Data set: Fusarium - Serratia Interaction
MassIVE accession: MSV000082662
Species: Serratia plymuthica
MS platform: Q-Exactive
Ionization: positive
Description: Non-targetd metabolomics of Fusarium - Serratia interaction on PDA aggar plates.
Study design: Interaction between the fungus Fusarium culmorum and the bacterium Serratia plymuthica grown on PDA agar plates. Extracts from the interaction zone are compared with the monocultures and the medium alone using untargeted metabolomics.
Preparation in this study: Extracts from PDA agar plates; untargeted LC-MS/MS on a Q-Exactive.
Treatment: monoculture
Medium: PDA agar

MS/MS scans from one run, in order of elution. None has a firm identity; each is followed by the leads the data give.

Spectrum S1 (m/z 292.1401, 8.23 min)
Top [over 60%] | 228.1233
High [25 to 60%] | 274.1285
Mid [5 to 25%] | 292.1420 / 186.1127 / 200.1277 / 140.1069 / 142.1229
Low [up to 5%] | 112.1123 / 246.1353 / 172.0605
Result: Precursor loses H2O to 274.1285, CH2O2 + H2O to 228.1233. Candidate ion formulas, none certain: C12H22NO7+ 0.81. The first would be C12H21NO7 as [M+H]+. Under C12H22NO7+: fragment formulas: 274.1285 C12H20NO6+, 228.1233 C11H18NO4+, 200.1277 C10H18NO3+, 186.1127 C9H16NO3+, 172.0605 C7H10NO4+, 142.1229 C8H16NO+, 140.1069 C8H14NO+, 112.1123 C7H14N+. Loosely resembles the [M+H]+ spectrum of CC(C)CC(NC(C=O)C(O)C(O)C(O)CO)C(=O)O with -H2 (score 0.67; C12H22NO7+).

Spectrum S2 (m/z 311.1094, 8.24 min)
Top [over 60%] | 311.1099 [precursor]
Mid [5 to 25%] | 279.0847 [C12H16NaO6+] / 183.0630 [C7H12NaO4+] / 166.0607 / 167.0681 [C7H12NaO3+]
Low [up to 5%] | 168.0399 / 93.0313 [C4H6NaO+] / 293.1002 [C13H18NaO6+] / 309.0156 / 83.0002
Result: C13H20NaO7+; most likely C13H20O7 as [M+Na]+. No structure assigned. Confidence 0.71.

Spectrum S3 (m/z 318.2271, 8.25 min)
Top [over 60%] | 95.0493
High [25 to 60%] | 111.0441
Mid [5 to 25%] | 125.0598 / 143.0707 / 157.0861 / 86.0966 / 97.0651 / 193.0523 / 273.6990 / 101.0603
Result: Candidate ion formulas, none certain: C16H32NO5+ 0.85. The first would be C16H31NO5 as [M+H]+. Under C16H32NO5+: fragments: 157.0861 C8H13O3+, 143.0707 C7H11O3+, 125.0598 C7H9O2+, 111.0441 C6H7O2+, 101.0603 C5H9O2+, 97.0651 C6H9O+, 95.0493 C6H7O+, 86.0966 C5H12N+.

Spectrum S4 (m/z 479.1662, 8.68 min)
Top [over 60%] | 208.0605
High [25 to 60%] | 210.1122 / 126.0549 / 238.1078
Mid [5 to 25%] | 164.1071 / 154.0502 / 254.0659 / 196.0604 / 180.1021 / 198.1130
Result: Fragments with one fitting formula: 154.0502 C7H8NO3+. Candidate ion formulas, none certain: C22H27N2O10+ 0.39.

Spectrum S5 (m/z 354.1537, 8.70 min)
Top [over 60%] | 354.1529 [precursor]
High [25 to 60%] | 336.1425 [C15H23NNaO6+]
Mid [5 to 25%] | 294.0956 [C12H17NNaO6+]
Low [up to 5%] | 228.1236 [C11H18NO4+] / 147.9860 [CH3NNaO6+] / 236.0910 [C12H14NO4+] / 104.9118
Result: C15H25NNaO7+; most likely C15H25NO7 as [M+Na]+. No structure assigned. This ion alone may not settle the call. Confidence 0.84.

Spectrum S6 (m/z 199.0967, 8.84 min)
Top [over 60%] | 127.0390 [C6H7O3+] / 199.0966 [precursor]
Mid [5 to 25%] | 145.0497 [C6H9O4+] / 125.0024 / 158.0027 / 100.0758 / 139.0755 [C8H11O2+] / 181.0858 [C10H13O3+] / 99.0441 [C5H7O2+] / 106.9921
Result: C10H15O4+; most likely C10H14O4 as [M+H]+. No structure assigned. Confidence 0.75.

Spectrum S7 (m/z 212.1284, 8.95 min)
Top [over 60%] | 152.1072 [C9H14NO+]
High [25 to 60%] | 88.9527 / 212.1287 [precursor] / 147.9900
Mid [5 to 25%] | 96.0445 [C5H6NO+] / 129.9797 / 106.9634
Low [up to 5%] | 180.1025 [C10H14NO2+]
Result: Tentative composition C11H18NO3+. Confidence 0.78.

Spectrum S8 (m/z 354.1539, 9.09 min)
Top [over 60%] | 336.1415 [C15H23NNaO6+] / 354.1541 [precursor]
High [25 to 60%] | 308.1140
Mid [5 to 25%] | 324.1082 / 292.1525 [C14H23NNaO4+]
Low [up to 5%] | 238.1086 [C12H16NO4+] / 262.1075 [C14H16NO4+] / 248.0930 [C13H14NO4+] / 294.0972 / 290.1041
Result: C15H25NNaO7+; most likely C15H25NO7 as [M+Na]+. No structure assigned. This ion alone may not settle the call. Confidence 0.87.

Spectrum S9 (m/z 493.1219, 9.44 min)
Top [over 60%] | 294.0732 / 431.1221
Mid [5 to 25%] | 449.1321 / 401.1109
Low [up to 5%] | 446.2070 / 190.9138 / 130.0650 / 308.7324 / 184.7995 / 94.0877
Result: Precursor loses CO2 to 449.1321. Candidate ion formulas, none certain: C23H22N2NaO9+ 0.22.

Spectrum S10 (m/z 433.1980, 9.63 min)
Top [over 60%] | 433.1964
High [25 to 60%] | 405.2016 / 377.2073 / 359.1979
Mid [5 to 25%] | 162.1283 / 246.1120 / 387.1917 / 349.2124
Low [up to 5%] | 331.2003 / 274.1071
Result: Precursor loses CO to 405.2016, CH2O2 to 387.1917, C2H2O3 to 359.1979. Candidate ion formulas, none certain: C22H29N2O7+ 0.82. The first would be C22H28N2O7 as [M+H]+. Under C22H29N2O7+: main product ions: 405.2016 C21H29N2O6+, 387.1917 C21H27N2O5+, 377.2073 C20H29N2O5+, 359.1979 C20H27N2O4+, 349.2124 C19H29N2O4+, 331.2003 C19H27N2O3+, 274.1071 C15H16NO4+, 246.1120 C14H16NO3+, 162.1283 C11H16N+.

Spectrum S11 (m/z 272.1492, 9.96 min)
Top [over 60%] | 272.1494 [precursor] / 184.0606 [C8H10NO4+]
Mid [5 to 25%] | 212.1282 [C11H18NO3+] / 128.1070 [C7H14NO+] / 180.1020 [C10H14NO2+] / 168.1022 [C9H14NO2+] / 88.0394 [C3H6NO2+] / 85.0287 [C4H5O2+]
Low [up to 5%] | 109.0648 [C7H9O+] / 240.0871
Result: Tentative composition C13H22NO5+. Confidence 0.64.

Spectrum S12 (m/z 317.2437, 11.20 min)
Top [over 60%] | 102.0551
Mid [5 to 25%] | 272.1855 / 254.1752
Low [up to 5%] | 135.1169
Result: Precursor loses C2H7N to 272.1855. Candidate ion formulas, none certain: C16H33N2O4+ 0.76. The first would be C16H32N2O4 as [M+H]+. Under C16H33N2O4+: fragments: 272.1855 C14H26NO4+, 254.1752 C14H24NO3+, 102.0551 C4H8NO2+.

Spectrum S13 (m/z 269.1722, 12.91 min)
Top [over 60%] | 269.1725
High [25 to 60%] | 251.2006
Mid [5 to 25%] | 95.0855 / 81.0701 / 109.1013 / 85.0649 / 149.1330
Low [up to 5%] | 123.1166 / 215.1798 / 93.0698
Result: Fragments with one fitting formula: 85.0649 C5H9O+.

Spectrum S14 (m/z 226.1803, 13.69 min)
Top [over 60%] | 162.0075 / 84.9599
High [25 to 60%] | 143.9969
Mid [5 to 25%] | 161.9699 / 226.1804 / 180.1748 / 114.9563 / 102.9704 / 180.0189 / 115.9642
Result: Tentative composition C13H24NO2+. The call may need more than this one scan. Much of the strong signal is not assigned to this ion.

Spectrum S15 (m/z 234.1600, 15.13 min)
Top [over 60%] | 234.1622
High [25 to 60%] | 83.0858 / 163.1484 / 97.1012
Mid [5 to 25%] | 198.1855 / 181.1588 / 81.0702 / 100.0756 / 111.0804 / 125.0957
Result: Fragments with one fitting formula: 163.1484 C12H19+, 97.1012 C7H13+, 83.0858 C6H11+, 81.0702 C6H9+. Candidate ion formulas, none certain: C13H20N3O+ 0.31.

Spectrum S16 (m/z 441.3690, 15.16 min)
Top [over 60%] | 441.3693 [precursor]
Mid [5 to 25%] | 200.0917 [C9H14NO4+] / 130.0502 [C5H8NO3+] / 158.0452 [C6H8NO4+] / 296.3315 [C20H42N+] / 146.0450 [C5H8NO4+]
Low [up to 5%] | 102.0549 [C4H8NO2+] / 118.0495 [C4H8NO3+] / 114.0917 [C6H12NO+] / 123.0416
Result: Tentative composition C25H49N2O4+. Confidence 0.82.

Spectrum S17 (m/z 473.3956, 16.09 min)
Top [over 60%] | 296.3311 [C20H42N+] / 473.3951 [precursor]
Mid [5 to 25%] | 232.1182 [C10H18NO5+] / 160.0605 [C6H10NO4+] / 84.0809 [C5H10N+] / 174.1125 [C8H16NO3+]
Low [up to 5%] | 132.0655
Result: C26H53N2O5+; most likely C26H52N2O5 as [M+H]+. No structure assigned. Confidence 0.85.

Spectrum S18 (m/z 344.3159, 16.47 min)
Top [over 60%] | 88.0758 [C4H10NO+]
High [25 to 60%] | 283.2629 [C18H35O2+] / 344.3163 [precursor]
Mid [5 to 25%] | 327.0778 / 106.0864 [C4H12NO2+]
Result: [M+H]+ of C20H41NO3; a weak lead is N,N-bis(2-hydroxyethyl)hexadecanamide, CCCCCCCCCCCCCCCC(=O)N(CCO)CCO or something close to it. Confidence 0.63.
Ranked candidates for C20H41NO3 [M+H]+: N,N-bis(2-hydroxyethyl)hexadecanamide, CCCCCCCCCCCCCCCC(=O)N(CCO)CCO, p=0.63 | 2-(2-hydroxyethylamino)ethyl hexadecanoate, CCCCCCCCCCCCCCCC(=O)OCCNCCO (in silico), p=0.04 | not listed, p=0.33

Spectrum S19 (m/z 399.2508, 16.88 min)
Top [over 60%] | 199.0730 [C6H16O5P+]
High [25 to 60%] | 299.1609 [C12H28O6P+ (piece *OP(=O)(OCCOCCCC)OCCOCCCC)] / 101.0961 [C6H13O+ (piece *CCOCCCC)] / 83.0856 [C6H11+]
Mid [5 to 25%] | 98.0966 / 367.3688 / 143.0104 [C2H8O5P+] / 98.9840 [H4O4P+] / 296.3306
Low [up to 5%] | 399.2534 [precursor]
Result: Likely Tri(butoxyethyl)phosphate, CCCCOCCOP(=O)(OCCOCCCC)OCCOCCCC (C18H39O7P, [M+H]+). Confidence 0.87.
Ranked candidates for C18H39O7P [M+H]+: Tri(butoxyethyl)phosphate, CCCCOCCOP(=O)(OCCOCCCC)OCCOCCCC, p=0.87 | not listed, p=0.13

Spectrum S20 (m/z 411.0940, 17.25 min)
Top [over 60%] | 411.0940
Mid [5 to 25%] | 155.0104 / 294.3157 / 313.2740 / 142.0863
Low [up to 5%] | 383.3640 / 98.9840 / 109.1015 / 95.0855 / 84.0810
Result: Fragments with one fitting formula: 109.1015 C8H13+, 95.0855 C7H11+, 84.0810 C5H10N+.

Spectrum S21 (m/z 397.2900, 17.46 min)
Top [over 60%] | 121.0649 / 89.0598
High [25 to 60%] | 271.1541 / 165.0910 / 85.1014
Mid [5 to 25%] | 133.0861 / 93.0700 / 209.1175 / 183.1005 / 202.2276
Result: Fragments with one fitting formula: 133.0861 C6H13O3+, 121.0649 C8H9O+, 93.0700 C7H9+, 89.0598 C4H9O2+, 85.1014 C6H13+. Candidate ion formulas, none certain: C18H41N2O7+ 0.08.

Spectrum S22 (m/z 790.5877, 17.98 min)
Top [over 60%] | 89.0598 [C4H9O2+]
High [25 to 60%] | 133.0862 [C6H13O3+]
Mid [5 to 25%] | 85.1014 [C6H13+] / 177.1126 [C8H17O4+] / 87.0443 [C4H7O2+] / 117.0911 [C6H13O2+]
Low [up to 5%] | 282.3223 / 534.9417 / 188.9208 / 524.2742
Result: Tentative composition C39H84NO14+. Confidence 0.58.
Ranked candidates for C39H80O14 [M+NH4]+: CCCCCCCCCCCCCOCCOCCOCCOCCOCCOCCOCCOCCOCCOCCOCCOCCOCCO, p=0.47 | not listed, p=0.53

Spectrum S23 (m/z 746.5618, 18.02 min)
Top [over 60%] | 89.0598 [C4H9O2+]
High [25 to 60%] | 133.0859 [C6H13O3+]
Mid [5 to 25%] | 177.1121 [C8H17O4+] / 85.1013 [C6H13+] / 87.0442 [C4H7O2+] / 117.0909 [C6H13O2+]
Result: [M+NH4]+ of C37H76O13; a weak lead is CCCCCCCCCCCCCOCCOCCOCCOCCOCCOCCOCCOCCOCCOCCOCCOCCO or something close to it. Confidence 0.50.
Ranked candidates for C37H76O13 [M+NH4]+: CCCCCCCCCCCCCOCCOCCOCCOCCOCCOCCOCCOCCOCCOCCOCCOCCO, p=0.37 | CC(C)CCCCCCCCCCOCCOCCOCCOCCOCCOCCOCCOCCOCCOCCOCCOCCO, p=0.04 | not listed, p=0.59

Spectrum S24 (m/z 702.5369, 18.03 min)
Top [over 60%] | 89.0598 [C4H9O2+]
High [25 to 60%] | 133.0858 [C6H13O3+]
Mid [5 to 25%] | 177.1118 [C8H17O4+] / 85.1013 [C6H13+]
Low [up to 5%] | 87.0441 [C4H7O2+] / 227.2021 / 271.2630 [C17H35O2+] / 117.0914 / 191.8094 / 221.1369
Result: C35H76NO12+; most likely C35H72O12 as [M+NH4]+. No structure assigned. Confidence 0.78.
Ranked candidates for C35H72O12 [M+NH4]+: CCCCCCCCCCCCCOCCOCCOCCOCCOCCOCCOCCOCCOCCOCCOCCO, p=0.47 | CC(C)CCCCCCCCCCOCCOCCOCCOCCOCCOCCOCCOCCOCCOCCOCCO, p=0.04 | not listed, p=0.49

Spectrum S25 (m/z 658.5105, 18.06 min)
Top [over 60%] | 89.0598 [C4H9O2+]
High [25 to 60%] | 133.0859 [C6H13O3+]
Mid [5 to 25%] | 177.1116 [C8H17O4+] / 85.1014 [C6H13+] / 117.0908 [C6H13O2+]
Low [up to 5%] | 641.4841 [C33H69O11+] / 87.0441 [C4H7O2+]
Result: [M+NH4]+ of C33H68O11; a weak lead is C13-Alcohol-10-ethoxylate, CCCCCCCCCCCCCOCCOCCOCCOCCOCCOCCOCCOCCOCCOCCO or something close to it. Confidence 0.52.
Ranked candidates for C33H68O11 [M+NH4]+: C13-Alcohol-10-ethoxylate, CCCCCCCCCCCCCOCCOCCOCCOCCOCCOCCOCCOCCOCCOCCO, p=0.41 | CC(C)CCCCCCCCCCOCCOCCOCCOCCOCCOCCOCCOCCOCCOCCO, p=0.05 | not listed, p=0.54

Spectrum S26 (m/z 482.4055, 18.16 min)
Top [over 60%] | 89.0599
High [25 to 60%] | 133.0859
Mid [5 to 25%] | 283.1747 [C12H27O7+] / 465.3770 [C25H53O7+] / 227.2005 [C14H27O2+] / 177.1123 / 85.1015 [C6H13+]
Low [up to 5%] | 195.1228 [C8H19O5+] / 462.4427 / 337.0795
Result: C25H56NO7+; most likely C25H52O7 as [M+NH4]+. No structure assigned. Confidence 0.90.
Ranked candidates for C25H52O7 [M+NH4]+: CCCCCCCCCCCCCOCCOCCOCCOCCOCCOCCO, p=0.28 | CCCCCCCCCCCC(C)OCCOCCOCCOCCOCCOCCO (in silico), p=0.06 | not listed, p=0.66

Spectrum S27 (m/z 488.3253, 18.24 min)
Top [over 60%] | 391.3415 [C22H47O5+] / 89.0599 [C4H9O2+]
High [25 to 60%] | 133.0860 [C6H13O3+] / 195.1233 [C8H19O5+]
Mid [5 to 25%] | 85.1016 [C6H13+] / 428.3114 / 151.0963 [C6H15O4+] / 175.9865 [CH6NO7S+] / 177.1131 [C8H17O4+] / 176.1824
Result: Likely CCCCCCCCCCCCCCOCCOCCOCCOCCOS(=O)(=O)O or a close isomer (C22H46O8S, [M+NH4]+). Confidence 0.74.
Ranked candidates for C22H46O8S [M+NH4]+: CCCCCCCCCCCCCCOCCOCCOCCOCCOS(=O)(=O)O, p=0.74 | not listed, p=0.26

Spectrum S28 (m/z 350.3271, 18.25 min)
Top [over 60%] | 89.0598 / 151.0967 [C6H15O4+]
High [25 to 60%] | 133.0861
Mid [5 to 25%] | 85.1014 [C6H13+] / 333.3007 [C19H41O4+]
Low [up to 5%] | 107.0704 [C4H11O3+] / 90.9771
Result: [M+NH4]+ of C19H40O4; a weak lead is 2-[2-(2-tridecoxyethoxy)ethoxy]ethanol, CCCCCCCCCCCCCOCCOCCOCCO or something close to it. Confidence 0.55.
Ranked candidates for C19H40O4 [M+NH4]+: 2-[2-(2-tridecoxyethoxy)ethoxy]ethanol, CCCCCCCCCCCCCOCCOCCOCCO, p=0.55 | 2-[2-[2-(11-methyldodecoxy)ethoxy]ethoxy]ethanol, CC(C)CCCCCCCCCCOCCOCCOCCO, p=0.07 | not listed, p=0.38

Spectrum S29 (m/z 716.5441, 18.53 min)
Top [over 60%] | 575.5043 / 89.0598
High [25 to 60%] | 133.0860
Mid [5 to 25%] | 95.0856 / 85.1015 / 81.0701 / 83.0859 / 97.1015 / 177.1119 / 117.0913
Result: Fragments with one fitting formula: 133.0860 C6H13O3+, 117.0913 C6H13O2+, 97.1015 C7H13+, 95.0856 C7H11+, 89.0598 C4H9O2+, 85.1015 C6H13+, 83.0859 C6H11+, 81.0701 C6H9+. Candidate ion formulas, none certain: C36H79NO10P+ 0.09.

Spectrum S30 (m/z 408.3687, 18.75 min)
Top [over 60%] | 89.0598
High [25 to 60%] | 133.0861 / 391.3425 [C22H47O5+] / 195.1229 [C8H19O5+]
Mid [5 to 25%] | 85.1012 [C6H13+] / 177.1123 / 151.0969 [C6H15O4+]
Low [up to 5%] | 107.0703 [C4H11O3+]
Result: [M+NH4]+ of C22H46O5; a weak lead is 2-[2-[2-(2-tetradecoxyethoxy)ethoxy]ethoxy]ethanol, CCCCCCCCCCCCCCOCCOCCOCCOCCO or something close to it. Confidence 0.69.
Ranked candidates for C22H46O5 [M+NH4]+: 2-[2-[2-(2-tetradecoxyethoxy)ethoxy]ethoxy]ethanol, CCCCCCCCCCCCCCOCCOCCOCCOCCO, p=0.69 | not listed, p=0.31

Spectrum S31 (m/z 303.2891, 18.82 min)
Top [over 60%] | 89.0598 / 107.0704 [C4H11O3+]
Mid [5 to 25%] | 85.1014 [C6H13+] / 117.0546 / 232.2416 / 83.8842
Result: [M+H]+ of C18H38O3; a weak lead is 2-(2-tetradecoxyethoxy)ethanol, CCCCCCCCCCCCCCOCCOCCO or something close to it. Confidence 0.52.
Ranked candidates for C18H38O3 [M+H]+: 2-(2-tetradecoxyethoxy)ethanol, CCCCCCCCCCCCCCOCCOCCO, p=0.52 | not listed, p=0.48

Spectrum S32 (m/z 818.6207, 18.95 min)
Top [over 60%] | 89.0598 [C4H9O2+]
High [25 to 60%] | 133.0859 [C6H13O3+]
Mid [5 to 25%] | 85.1013 [C6H13+] / 177.1127 [C8H17O4+] / 87.0440 [C4H7O2+] / 117.0917 [C6H13O2+] / 419.4239 [C29H55O+] / 321.8664
Low [up to 5%] | 240.7382 / 198.0939
Result: C41H88NO14+; most likely C41H84O14 as [M+NH4]+. No structure assigned. Confidence 0.83.
Ranked candidates for C41H84O14 [M+NH4]+: CCCCCCCCCCCCCCCOCCOCCOCCOCCOCCOCCOCCOCCOCCOCCOCCOCCOCCO, p=0.50 | not listed, p=0.50

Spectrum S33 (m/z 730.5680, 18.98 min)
Top [over 60%] | 89.0598 [C4H9O2+]
High [25 to 60%] | 133.0859 [C6H13O3+]
Mid [5 to 25%] | 177.1124 [C8H17O4+] / 85.1013 [C6H13+] / 87.0441 [C4H7O2+] / 117.0911 [C6H13O2+]
Low [up to 5%] | 97.1014 [C7H13+] / 83.0859
Result: [M+NH4]+ of C37H76O12; a weak lead is CCCCCCCCCCCCCCCOCCOCCOCCOCCOCCOCCOCCOCCOCCOCCOCCO or something close to it. Confidence 0.52.
Ranked candidates for C37H76O12 [M+NH4]+: CCCCCCCCCCCCCCCOCCOCCOCCOCCOCCOCCOCCOCCOCCOCCOCCO, p=0.41 | not listed, p=0.59

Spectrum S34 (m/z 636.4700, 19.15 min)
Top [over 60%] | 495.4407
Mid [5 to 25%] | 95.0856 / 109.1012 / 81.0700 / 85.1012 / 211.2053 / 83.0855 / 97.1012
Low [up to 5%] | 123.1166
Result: Fragments with one fitting formula: 109.1012 C8H13+, 97.1012 C7H13+, 95.0856 C7H11+, 85.1012 C6H13+, 83.0855 C6H11+, 81.0700 C6H9+. Candidate ion formulas, none certain: C33H66NO10+ 0.33.
